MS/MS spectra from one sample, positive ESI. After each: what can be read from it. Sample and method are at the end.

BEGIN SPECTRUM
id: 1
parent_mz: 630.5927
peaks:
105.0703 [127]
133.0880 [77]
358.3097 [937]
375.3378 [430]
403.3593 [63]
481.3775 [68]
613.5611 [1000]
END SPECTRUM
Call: [M+NH4]+ of C40H72N2O2; a weak lead is CCCCCCCCCCCCCCCC(=O)NCc1cccc(CNC(=O)CCCCCCCCCCCCCCC)c1 or something close to it. Confidence 0.68. Retention time: 11.2 min.
Possible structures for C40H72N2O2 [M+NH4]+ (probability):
  0.68 CCCCCCCCCCCCCCCC(=O)NCc1cccc(CNC(=O)CCCCCCCCCCCCCCC)c1
  0.32 none of these
Peak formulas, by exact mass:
  m/z 105.0703 C8H9+
  m/z 358.3097 C24H40NO+
  m/z 375.3378 C24H43N2O+
  m/z 403.3593 C27H47O2+
  m/z 613.5611 C40H73N2O2+ (loss of NH3)

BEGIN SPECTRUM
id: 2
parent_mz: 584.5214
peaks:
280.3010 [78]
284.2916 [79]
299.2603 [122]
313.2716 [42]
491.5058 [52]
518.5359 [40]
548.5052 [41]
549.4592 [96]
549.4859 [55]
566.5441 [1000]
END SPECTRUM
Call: The ion is C35H70NO5+. Some main peaks are unassigned, so the spectrum may be mixed. Retention time: 11.3 min.

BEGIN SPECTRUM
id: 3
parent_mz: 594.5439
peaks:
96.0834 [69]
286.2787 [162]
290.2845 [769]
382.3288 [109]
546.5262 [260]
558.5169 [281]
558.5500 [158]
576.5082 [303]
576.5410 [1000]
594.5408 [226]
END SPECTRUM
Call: Tentatively the lipid Cer 37:2;O3 (C37H71NO4, [M+H]+). Confidence 0.71. Retention time: 11.3 min.
Peak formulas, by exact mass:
  m/z 290.2845 C20H36N+
  m/z 382.3288 C23H44NO3+
  m/z 546.5262 C36H68NO2+ (loss of CH4O2)
  m/z 576.5410 C37H70NO3+ (loss of H2O)
  m/z 594.5408 C37H72NO4+ (precursor)

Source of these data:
Source given for the study: unidentified soil organisms
MS platform: TripleTOF 5600
Method: positive mode, TripleTOF 5600
Material: soil
Study: Nitrogen deposition soil samples
Keywords: untargeted soil metabolomics
Repository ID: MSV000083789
